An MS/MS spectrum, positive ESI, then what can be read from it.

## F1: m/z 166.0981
>70%: 166.0980 [precursor]; 124.0871 [C6H10N3+] | 10-30%: 149.0681; 124.1077 | <10%: 125.0633; 83.0604 [C4H7N2+]; 125.0933
Assignment: Best ion formula, uncertain: C8H12N3O+. A better scan would help confirm this. (p = 0.58). RT = 9.9 min

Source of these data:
Source: Homo sapiens
MS platform: impact
Sample metadata: material: feces; extract: ethanol-water (9:1); time: day 18; method: C18 reverse phase, ESI positive, Maxis Impact HD; clinical group: healthy
Dataset: Malawi Legume Study
Keywords: Stool, metabolomics
